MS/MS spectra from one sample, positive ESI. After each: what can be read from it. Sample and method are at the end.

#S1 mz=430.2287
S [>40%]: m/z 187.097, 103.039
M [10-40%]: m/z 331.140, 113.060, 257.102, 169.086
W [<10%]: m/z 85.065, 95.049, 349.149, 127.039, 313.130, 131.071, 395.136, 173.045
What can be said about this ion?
Ranked ion formulas (unconfirmed): C17H36NO11+ 0.63. The first would be C17H32O11 as [M+NH4]+. If C17H36NO11+: main product ions: 349.149 C15H25O9+, 331.140 C15H23O8+, 187.097 C9H15O4+, 173.045 C7H9O5+, 169.086 C9H13O3+, 131.071 C6H11O3+, 127.039 C6H7O3+, 113.060 C6H9O2+, 103.039 C4H7O3+, 95.049 C6H7O+, 85.065 C5H9O+. Retention 3.3 min.

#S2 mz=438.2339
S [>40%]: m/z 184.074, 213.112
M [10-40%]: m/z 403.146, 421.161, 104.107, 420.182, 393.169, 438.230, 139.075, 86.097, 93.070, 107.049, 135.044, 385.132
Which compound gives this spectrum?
Fragments with one fitting formula: 107.049 C7H7O+, 104.107 C5H14NO+, 93.070 C7H9+, 86.097 C5H12N+. Possible markers: 104.107 (choline). Retention 3.2 min.

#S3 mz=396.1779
S [>40%]: m/z 104.107 [C5H14NO+], 184.074 [C5H15NO4P+]
M [10-40%]: m/z 86.097 [C5H12N+], 379.146, 361.133, 378.166
W [<10%]: m/z 123.080 [C8H11O+], 351.156, 343.118, 125.000 [C2H6O4P+], 319.129, 378.122, 95.086 [C7H11+], 81.070 [C6H9+]
What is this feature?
A weak lead: LPC 8:2;O, C16H30NO8P, [M+H]+. Retention 3.0 min.

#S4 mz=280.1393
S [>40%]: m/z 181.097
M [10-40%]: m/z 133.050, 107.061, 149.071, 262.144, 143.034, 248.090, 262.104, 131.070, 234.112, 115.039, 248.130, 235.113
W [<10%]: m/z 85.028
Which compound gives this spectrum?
Fragments with one fitting formula: 133.050 C5H9O4+, 131.070 C6H11O3+, 115.039 C5H7O3+, 107.061 C6H7N2+, 85.028 C4H5O2+. Retention 3.4 min.

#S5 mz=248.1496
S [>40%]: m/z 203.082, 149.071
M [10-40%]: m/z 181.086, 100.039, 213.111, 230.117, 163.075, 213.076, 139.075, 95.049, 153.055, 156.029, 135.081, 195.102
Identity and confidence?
Best ion formula, uncertain: C11H22NO5+. This spectrum alone may not be enough to confirm it. Retention 3.2 min.

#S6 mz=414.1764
S [>40%]: m/z 379.140, 217.107 [C10H17O5+], 379.102, 361.129 [C19H21O7+], 333.134 [C18H21O6+], 333.096 [C17H17O7+], 397.158, 315.123 [C18H19O5+], 111.044 [C6H7O2+], 361.091, 169.050 [C8H9O4+]
M [10-40%]: m/z 351.107, 287.129 [C17H19O4+], 397.112
What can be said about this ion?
Ion C19H28NO9+, likely [M+NH4]+ of C19H24O9; structure open. Retention 3.2 min.

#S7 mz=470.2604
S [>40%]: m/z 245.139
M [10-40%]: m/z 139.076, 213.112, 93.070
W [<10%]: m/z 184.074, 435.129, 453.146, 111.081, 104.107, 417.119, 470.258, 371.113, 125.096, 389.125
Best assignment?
Fragments with one fitting formula: 139.076 C8H11O2+, 111.081 C7H11O+, 104.107 C5H14NO+, 93.070 C7H9+. Ranked ion formulas (unconfirmed): C20H40NO11+ 0.36. Retention 3.1 min.

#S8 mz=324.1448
S [>40%]: m/z 131.071 [C6H11O3+], 99.044 [C5H7O2+], 279.087 [C14H15O6+]
M [10-40%]: m/z 243.087 [C11H15O6+], 275.113, 219.066 [C12H11O4+], 97.029 [C5H5O2+], 83.049 [C5H7O+], 127.039 [C6H7O3+], 111.044 [C6H7O2+], 164.093
W [<10%]: m/z 129.055 [C6H9O3+], 324.144 [C16H22NO6+ (precursor)], 109.029 [C6H5O2+]
Which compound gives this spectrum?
Best ion formula, uncertain: C16H22NO6+. This scan alone may not settle the call. Retention 3.1 min.

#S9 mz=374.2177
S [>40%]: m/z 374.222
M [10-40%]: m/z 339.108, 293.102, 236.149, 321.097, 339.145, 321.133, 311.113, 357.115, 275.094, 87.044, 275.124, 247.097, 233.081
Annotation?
Fragments with one fitting formula: 87.044 C4H7O2+. Retention 3.4 min.

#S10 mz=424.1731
S [>40%]: m/z 104.107 [C5H14NO+], 184.074 [C5H15NO4P+]
M [10-40%]: m/z 424.167, 86.097 [C5H12N+], 406.160
W [<10%]: m/z 125.000 [C2H6O4P+], 407.134, 389.122, 135.044 [C8H7O2+], 361.132, 139.075, 107.049
What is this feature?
Best ion formula, uncertain: C17H31NO9P+. Class: Glycerophospholipids. Retention 3.4 min.

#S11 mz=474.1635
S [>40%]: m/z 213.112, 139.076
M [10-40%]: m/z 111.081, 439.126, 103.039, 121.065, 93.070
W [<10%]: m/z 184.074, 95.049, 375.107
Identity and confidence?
Mass differences fit H2O + NH3 to 439.126. Fragments with one fitting formula: 139.076 C8H11O2+, 121.065 C8H9O+, 111.081 C7H11O+, 103.039 C4H7O3+, 95.049 C6H7O+, 93.070 C7H9+. Ranked ion formulas (unconfirmed): C24H25N3NaO6+ 0.08. Retention 2.9 min.

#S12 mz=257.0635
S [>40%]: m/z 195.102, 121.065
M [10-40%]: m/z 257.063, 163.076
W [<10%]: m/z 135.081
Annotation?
Composition C9H14NaO7+; not identified further. Another ion of the same compound would help confirm this. Much of the strong signal is not assigned to this ion. Retention 3.7 min.

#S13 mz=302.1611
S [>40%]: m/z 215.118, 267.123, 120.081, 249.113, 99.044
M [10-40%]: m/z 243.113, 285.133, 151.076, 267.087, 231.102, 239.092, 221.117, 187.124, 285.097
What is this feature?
Mass differences fit H2O + NH3 to 267.123. Fragments with one fitting formula: 151.076 C9H11O2+, 120.081 C8H10N+, 99.044 C5H7O2+. Possible markers: 120.081 (phenylalanine immonium). Retention 3.5 min.

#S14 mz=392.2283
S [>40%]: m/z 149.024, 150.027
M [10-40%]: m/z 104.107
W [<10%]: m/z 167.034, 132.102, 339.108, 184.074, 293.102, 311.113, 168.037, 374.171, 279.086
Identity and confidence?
Fragments with one fitting formula: 132.102 C6H14NO2+, 104.107 C5H14NO+. Possible markers: 104.107 (choline). Retention 2.9 min.

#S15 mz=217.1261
S [>40%]: m/z 95.086 [C7H11+], 81.070 [C6H9+], 123.081 [C8H11O+]
M [10-40%]: m/z 155.107 [C9H15O2+], 146.118
W [<10%]: m/z 79.055 [C6H7+], 86.097, 111.044, 105.070, 155.071
Best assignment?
Best ion formula, uncertain: C11H21O2S+. Retention 3.2 min.

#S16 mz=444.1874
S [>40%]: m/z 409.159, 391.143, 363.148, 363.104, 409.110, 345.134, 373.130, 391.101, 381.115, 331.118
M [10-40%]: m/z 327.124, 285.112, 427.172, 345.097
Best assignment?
Composition C20H30NO10+; not identified further. This scan alone may not settle the call. Retention 3.6 min.

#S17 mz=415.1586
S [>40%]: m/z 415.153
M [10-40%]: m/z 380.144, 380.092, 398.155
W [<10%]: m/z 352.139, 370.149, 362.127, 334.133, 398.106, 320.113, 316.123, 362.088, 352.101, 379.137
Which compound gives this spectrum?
Mass differences fit 2 H2O to 379.137. Retention 3.4 min.

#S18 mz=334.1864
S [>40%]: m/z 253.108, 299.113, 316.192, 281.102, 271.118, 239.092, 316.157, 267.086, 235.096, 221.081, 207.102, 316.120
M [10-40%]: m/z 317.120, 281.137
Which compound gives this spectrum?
Not annotated. Retention 3.6 min.

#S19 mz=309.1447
S [>40%]: m/z 309.145 [C15H21N2O5+ (precursor)], 291.098
M [10-40%]: m/z 291.134 [C15H19N2O4+], 135.048, 265.155 [C14H21N2O3+], 277.119 [C14H17N2O4+], 292.082, 247.145 [C14H19N2O2+], 292.119 [C15H18NO5+], 162.091 [C10H12NO+], 246.113 [C14H16NO3+]
W [<10%]: m/z 230.118 [C14H16NO2+], 113.060 [C6H9O2+], 273.086
Best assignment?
Composition C15H21N2O5+; not identified further. This scan alone may not settle the call. Retention 3.0 min.

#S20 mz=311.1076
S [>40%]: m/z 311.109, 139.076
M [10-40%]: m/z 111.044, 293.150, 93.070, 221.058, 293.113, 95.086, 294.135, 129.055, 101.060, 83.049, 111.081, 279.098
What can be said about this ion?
Fragments with one fitting formula: 139.076 C8H11O2+, 129.055 C6H9O3+, 111.081 C7H11O+, 111.044 C6H7O2+, 101.060 C5H9O2+, 95.086 C7H11+, 93.070 C7H9+, 83.049 C5H7O+. Retention 3.0 min.

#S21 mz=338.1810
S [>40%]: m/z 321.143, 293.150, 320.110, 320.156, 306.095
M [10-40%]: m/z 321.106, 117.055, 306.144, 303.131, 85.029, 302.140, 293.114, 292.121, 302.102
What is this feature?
Fragments with one fitting formula: 117.055 C5H9O3+, 85.029 C4H5O2+. Retention 3.0 min.

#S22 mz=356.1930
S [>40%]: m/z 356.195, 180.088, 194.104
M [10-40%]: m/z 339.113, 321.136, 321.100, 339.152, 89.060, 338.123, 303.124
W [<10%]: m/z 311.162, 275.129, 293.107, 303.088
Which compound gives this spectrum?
Fragments with one fitting formula: 89.060 C4H9O2+. Possible markers: 89.060 (polyethylene glycol unit). Retention 3.2 min.

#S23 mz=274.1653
S [>40%]: m/z 182.081, 193.123 [C12H17O2+], 221.118 [C13H17O3+], 147.117 [C11H15+], 239.128 [C13H19O4+], 239.091, 257.102, 150.055 [C8H8NO2+], 224.091
M [10-40%]: m/z 179.070 [C10H11O3+], 154.087 [C8H12NO2+], 242.102, 122.060, 207.065
Which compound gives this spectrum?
Best ion formula, uncertain: C13H24NO5+. Retention 3.6 min.

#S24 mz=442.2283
S [>40%]: m/z 245.139 [C12H21O5+]
M [10-40%]: m/z 139.076 [C8H11O2+], 213.112 [C11H17O4+], 93.070 [C7H9+], 111.081 [C7H11O+]
W [<10%]: m/z 125.096 [C8H13O+], 227.128 [C12H19O4+], 407.142, 184.074, 95.086 [C7H11+], 236.149 [C10H22NO5+], 389.124, 153.091 [C9H13O2+], 343.119
What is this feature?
Ion C18H36NO11+, likely [M+NH4]+ of C18H32O11; structure open. Retention 3.0 min.

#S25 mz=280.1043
S [>40%]: m/z 188.057 [C8H6N5O+], 280.105 [C11H14N5O4+ (precursor)]
M [10-40%]: m/z 136.062 [C5H6N5+], 220.068, 220.084 [C9H10N5O2+], 111.044 [C6H7O2+], 181.098 [C9H13N2O2+], 222.049, 262.079, 113.023 [C5H5O3+], 206.067 [C8H8N5O2+], 262.108, 112.048, 192.074
What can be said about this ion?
Ion C11H14N5O4+, likely [M+H]+ of C11H13N5O4; structure open. Class: Carboxylic acids and derivatives. Retention 3.1 min.
Possible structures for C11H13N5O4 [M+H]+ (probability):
  COC(=O)CC(Nc1ncnc2nc[nH]c12)C(=O)OC (in silico), p=0.17
  something else, p=0.83

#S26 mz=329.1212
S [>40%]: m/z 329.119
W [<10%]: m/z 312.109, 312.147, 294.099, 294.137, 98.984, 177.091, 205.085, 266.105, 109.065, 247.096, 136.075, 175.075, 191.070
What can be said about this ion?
Composition C13H22NaO8+; not identified further. Another ion of the same compound would help confirm this. Retention 3.4 min.

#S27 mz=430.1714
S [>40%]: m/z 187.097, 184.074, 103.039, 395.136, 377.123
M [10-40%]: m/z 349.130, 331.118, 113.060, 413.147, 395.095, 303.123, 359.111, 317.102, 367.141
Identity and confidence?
Ranked ion formulas (unconfirmed): C19H28NO10+ 0.72. If C19H28NO10+: fragment formulas: 377.123 C19H21O8+, 349.130 C18H21O7+, 331.118 C18H19O6+, 317.102 C17H17O6+, 303.123 C17H19O5+, 187.097 C9H15O4+, 113.060 C6H9O2+, 103.039 C4H7O3+. Retention 3.4 min.

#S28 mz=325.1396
S [>40%]: m/z 191.082 [C10H11N2O2+], 307.130 [C15H19N2O5+]
M [10-40%]: m/z 325.140 [C15H21N2O6+ (precursor)], 81.034 [C5H5O+]
W [<10%]: m/z 99.044 [C5H7O2+], 293.114 [C14H17N2O5+], 175.087 [C10H11N2O+], 275.104 [C14H15N2O4+], 308.114, 289.117
Best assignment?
Likely Quinoxalinedione + 2Methyl +, Cc1cc2[nH]c(=O)c(=O)n(CC(O)C(O)C(O)CO)c2cc1C or a close isomer (C15H20N2O6, [M+H]+). Retention 3.6 min.
Possible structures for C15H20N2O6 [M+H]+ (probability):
  Quinoxalinedione + 2Methyl +, Cc1cc2[nH]c(=O)c(=O)n(CC(O)C(O)C(O)CO)c2cc1C, p=0.26
  something else, p=0.74

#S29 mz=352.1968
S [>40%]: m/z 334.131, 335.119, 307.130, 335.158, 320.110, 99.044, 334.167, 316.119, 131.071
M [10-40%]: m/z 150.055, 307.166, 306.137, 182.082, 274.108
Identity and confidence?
Fragments with one fitting formula: 131.071 C6H11O3+, 99.044 C5H7O2+. Retention 3.4 min.

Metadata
Source given for the study: Ocean Environmental Samples
MS platform: Q Exactive
Run details: method: Q Exactive
Data set: 220420 EcoHABMBARI0421 EnvMetabOrbi
MassIVE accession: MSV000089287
